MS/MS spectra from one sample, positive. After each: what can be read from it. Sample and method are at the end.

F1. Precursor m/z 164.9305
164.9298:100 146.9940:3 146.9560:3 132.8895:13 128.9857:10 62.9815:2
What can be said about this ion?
Likely inorganic or metal-containing ion. Confidence 0.80. Retention time: 2.2 min.

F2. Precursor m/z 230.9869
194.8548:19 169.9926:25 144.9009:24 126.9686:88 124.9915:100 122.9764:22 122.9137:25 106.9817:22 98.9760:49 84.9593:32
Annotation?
Likely inorganic or metal-containing ion. Confidence 0.65. Retention time: 2.3 min.

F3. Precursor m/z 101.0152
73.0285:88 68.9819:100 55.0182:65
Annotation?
Likely inorganic or metal-containing ion. This scan alone may not settle the call. Confidence 0.78. Retention time: 2.7 min.

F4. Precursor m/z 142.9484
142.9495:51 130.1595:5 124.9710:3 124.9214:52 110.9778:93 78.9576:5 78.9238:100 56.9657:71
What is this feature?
Likely inorganic or metal-containing ion. Confidence 0.65. Retention time: 2.7 min.

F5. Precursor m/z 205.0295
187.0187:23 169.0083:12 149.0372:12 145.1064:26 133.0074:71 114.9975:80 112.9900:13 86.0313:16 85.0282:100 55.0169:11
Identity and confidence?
Neutral losses: H2O to 187.0187, 2 H2O to 169.0083. Formula: undetermined. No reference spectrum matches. Retention time: 2.0 min.

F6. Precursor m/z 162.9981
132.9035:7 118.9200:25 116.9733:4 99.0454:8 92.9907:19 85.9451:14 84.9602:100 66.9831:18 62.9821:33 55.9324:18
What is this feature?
Likely inorganic or metal-containing ion. Confidence 0.65. Retention time: 2.8 min.

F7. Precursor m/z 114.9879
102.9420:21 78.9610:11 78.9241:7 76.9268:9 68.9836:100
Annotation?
Likely inorganic or metal-containing ion. Confidence 0.80. Retention time: 2.5 min.

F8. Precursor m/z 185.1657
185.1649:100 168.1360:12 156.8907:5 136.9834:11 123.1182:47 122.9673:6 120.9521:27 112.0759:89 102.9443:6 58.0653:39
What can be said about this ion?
Ion formula C10H21N2O+; adduct and structure open. This scan alone may not settle the call. Confidence 0.96. Retention time: 2.7 min.

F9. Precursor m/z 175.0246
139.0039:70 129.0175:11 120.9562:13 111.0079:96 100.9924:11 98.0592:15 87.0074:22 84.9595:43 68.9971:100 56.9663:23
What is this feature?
Neutral losses: 2 H2O to 139.0039, CH2O2 + H2O to 111.0079. C6H7O6+; most likely C6H6O6 as [M+H]+. No structure assigned. This scan alone may not settle the call. Confidence 0.82. Retention time: 2.4 min.

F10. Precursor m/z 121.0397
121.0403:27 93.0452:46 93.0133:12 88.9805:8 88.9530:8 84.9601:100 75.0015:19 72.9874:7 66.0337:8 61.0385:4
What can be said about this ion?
Neutral losses: CO to 93.0452. Fragments: 93.0452 C5H5N2+, 66.0337 C4H4N+. Ion formula C6H5N2O+; adduct and structure open. Some main peaks are unassigned, so the spectrum may be mixed. Retention time: 2.6 min.

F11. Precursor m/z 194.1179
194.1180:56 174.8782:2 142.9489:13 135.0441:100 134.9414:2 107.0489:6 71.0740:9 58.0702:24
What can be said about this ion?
Neutral losses: C3H9N to 135.0441. Ion formula C11H16NO2+; adduct and structure open. This scan alone may not settle the call. Confidence 0.98. Retention time: 2.6 min.
Ranked candidates for C11H16NO2 [M]+: (4-carboxyphenyl)methyl-trimethylazanium, C[N+](C)(C)Cc1ccc(C(=O)O)cc1 (0.47); (3-carboxyphenyl)methyl-trimethylazanium, C[N+](C)(C)Cc1cccc(C(=O)O)c1 (0.04); none of these (0.49)

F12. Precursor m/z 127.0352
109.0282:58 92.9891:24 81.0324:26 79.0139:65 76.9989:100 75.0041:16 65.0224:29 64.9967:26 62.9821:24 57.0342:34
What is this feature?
Likely magnesium adduct ion: MgC3H7N2O2+. Confidence 0.71. Retention time: 2.5 min.

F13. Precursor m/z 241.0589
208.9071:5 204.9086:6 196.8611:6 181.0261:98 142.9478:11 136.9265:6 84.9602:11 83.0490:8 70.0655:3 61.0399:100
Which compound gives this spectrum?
Ranked ion formulas (unconfirmed): C6H14N2O6P+ (53% of fragment height). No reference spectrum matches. Retention time: 2.7 min.

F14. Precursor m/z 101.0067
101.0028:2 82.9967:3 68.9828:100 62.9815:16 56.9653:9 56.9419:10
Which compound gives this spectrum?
Likely inorganic or metal-containing ion. Confidence 0.65. Retention time: 2.2 min.

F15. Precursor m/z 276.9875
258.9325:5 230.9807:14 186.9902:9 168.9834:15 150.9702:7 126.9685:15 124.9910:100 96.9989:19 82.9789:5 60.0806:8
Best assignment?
Likely inorganic or metal-containing ion. Confidence 0.80. Retention time: 2.3 min.

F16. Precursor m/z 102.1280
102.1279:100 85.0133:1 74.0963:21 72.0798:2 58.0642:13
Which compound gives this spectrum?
Neutral losses: C2H4 to 74.0963. [M+H]+ of C6H15N, probably Triethylamine, CCN(CC)CC. Class: Organonitrogen compounds. This scan alone may not settle the call. Confidence 0.74. Retention time: 1.9 min.
Ranked candidates for C6H15N [M+H]+: Triethylamine, CCN(CC)CC (0.74); none of these (0.26)

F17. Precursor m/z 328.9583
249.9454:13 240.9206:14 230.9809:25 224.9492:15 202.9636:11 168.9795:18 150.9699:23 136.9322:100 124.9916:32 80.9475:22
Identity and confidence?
Likely inorganic or metal-containing ion. Confidence 0.65. Retention time: 2.4 min.

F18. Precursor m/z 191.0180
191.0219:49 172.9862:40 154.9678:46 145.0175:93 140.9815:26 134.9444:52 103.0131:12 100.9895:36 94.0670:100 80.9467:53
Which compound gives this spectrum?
Tentative composition C6H7O7+. This scan alone may not settle the call. Some main peaks are unassigned, so the spectrum may be mixed. Retention time: 2.4 min.

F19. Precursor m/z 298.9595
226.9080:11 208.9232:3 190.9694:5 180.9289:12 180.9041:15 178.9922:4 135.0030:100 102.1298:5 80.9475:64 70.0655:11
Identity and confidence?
Likely inorganic or metal-containing ion. This scan alone may not settle the call. Confidence 0.75. Retention time: 2.0 min.

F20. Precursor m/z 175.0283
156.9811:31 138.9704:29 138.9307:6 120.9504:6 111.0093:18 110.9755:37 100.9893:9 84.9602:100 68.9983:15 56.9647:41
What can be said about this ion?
Likely inorganic or metal-containing ion. Confidence 0.80. Retention time: 2.7 min.

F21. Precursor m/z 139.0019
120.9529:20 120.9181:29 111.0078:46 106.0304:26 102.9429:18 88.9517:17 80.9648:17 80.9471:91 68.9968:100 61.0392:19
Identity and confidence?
Neutral losses: CO to 111.0078. Formula: undetermined. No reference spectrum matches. Retention time: 2.5 min.

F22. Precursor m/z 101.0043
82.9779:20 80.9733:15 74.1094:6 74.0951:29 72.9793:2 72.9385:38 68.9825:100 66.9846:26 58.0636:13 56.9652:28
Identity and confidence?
Likely inorganic or metal-containing ion. Confidence 0.65. Retention time: 2.0 min.

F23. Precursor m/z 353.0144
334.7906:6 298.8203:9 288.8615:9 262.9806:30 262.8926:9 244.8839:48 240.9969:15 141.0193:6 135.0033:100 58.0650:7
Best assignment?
Likely inorganic or metal-containing ion. Confidence 0.80. Retention time: 2.0 min.

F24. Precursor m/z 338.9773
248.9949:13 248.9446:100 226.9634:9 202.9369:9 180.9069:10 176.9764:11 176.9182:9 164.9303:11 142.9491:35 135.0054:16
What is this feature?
Likely inorganic or metal-containing ion. Confidence 0.65. Retention time: 2.0 min.

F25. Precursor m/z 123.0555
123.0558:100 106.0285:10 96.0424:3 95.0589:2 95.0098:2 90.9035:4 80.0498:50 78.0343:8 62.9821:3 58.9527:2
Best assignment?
Neutral losses: NH3 to 106.0285, HNCO to 80.0498, CH3NO to 78.0343. [M+H]+ of C6H6N2O; best candidate, uncertain: Nicotinamide, NC(=O)c1cccnc1. Class: Pyridines and derivatives. This scan alone may not settle the call. Confidence 0.56. Retention time: 2.4 min.
Ranked candidates for C6H6N2O [M+H]+: Nicotinamide, NC(=O)c1cccnc1 (0.56); Isonicotinamide, NC(=O)c1ccncc1 (0.07); none of these (0.37)

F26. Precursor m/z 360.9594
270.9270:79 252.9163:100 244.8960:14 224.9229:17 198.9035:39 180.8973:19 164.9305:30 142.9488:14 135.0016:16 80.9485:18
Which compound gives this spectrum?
Likely inorganic or metal-containing ion. Confidence 0.80. Retention time: 1.9 min.

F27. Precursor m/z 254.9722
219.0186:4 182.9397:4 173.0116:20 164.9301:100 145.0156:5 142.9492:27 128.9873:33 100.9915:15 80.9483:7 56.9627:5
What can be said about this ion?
Likely inorganic or metal-containing ion. Confidence 0.80. Retention time: 2.0 min.

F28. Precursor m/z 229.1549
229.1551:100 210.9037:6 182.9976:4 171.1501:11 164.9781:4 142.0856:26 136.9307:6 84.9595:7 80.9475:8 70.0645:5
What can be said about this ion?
Tentative composition C11H21N2O3+. This scan alone may not settle the call. Retention time: 2.6 min.

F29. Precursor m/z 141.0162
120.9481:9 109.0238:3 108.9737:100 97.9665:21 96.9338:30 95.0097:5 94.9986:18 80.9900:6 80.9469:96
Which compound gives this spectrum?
Tentative composition C4H6NaO4+. This ion alone may not settle the call. Some main peaks are unassigned, so the spectrum may be mixed. Retention time: 2.7 min.

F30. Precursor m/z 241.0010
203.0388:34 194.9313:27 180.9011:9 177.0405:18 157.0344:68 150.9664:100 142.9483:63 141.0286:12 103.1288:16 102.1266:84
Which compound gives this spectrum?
Likely inorganic or metal-containing ion. This scan alone may not settle the call. Confidence 0.78. Retention time: 1.9 min.

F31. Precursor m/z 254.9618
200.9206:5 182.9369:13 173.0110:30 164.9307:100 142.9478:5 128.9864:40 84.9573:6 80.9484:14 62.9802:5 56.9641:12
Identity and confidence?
Likely inorganic or metal-containing ion. Confidence 0.80. Retention time: 2.0 min.

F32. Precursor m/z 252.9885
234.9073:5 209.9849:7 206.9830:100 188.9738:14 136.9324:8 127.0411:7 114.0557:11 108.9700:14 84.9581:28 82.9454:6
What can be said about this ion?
Likely inorganic or metal-containing ion. Confidence 0.80. Retention time: 2.4 min.

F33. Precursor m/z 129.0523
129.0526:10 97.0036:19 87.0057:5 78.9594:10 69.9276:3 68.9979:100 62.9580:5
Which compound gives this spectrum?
Tentative composition C4H10NaO3+. This ion alone may not settle the call. Retention time: 2.3 min.

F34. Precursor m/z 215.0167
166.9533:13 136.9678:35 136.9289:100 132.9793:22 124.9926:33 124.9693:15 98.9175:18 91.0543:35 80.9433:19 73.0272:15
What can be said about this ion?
Likely inorganic or metal-containing ion. Confidence 0.65. Retention time: 2.0 min.

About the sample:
Source: Mus musculus
Acquired on: 6545 Q-TOF LC/MS
Extract: chloroform-methanol-water (1:3:1)
Health: ARDS
Treatment: ARDS, engineered EVs (IL4)
Material: bronchoalveolar lavage fluid
Latitude and longitude as deposited: 40.00 N, 83.02 W
Dataset: Untargeted metabolomics of mice BALF (treatment of ARDS with EVs) (POS mode 1E4 1E3)
MassIVE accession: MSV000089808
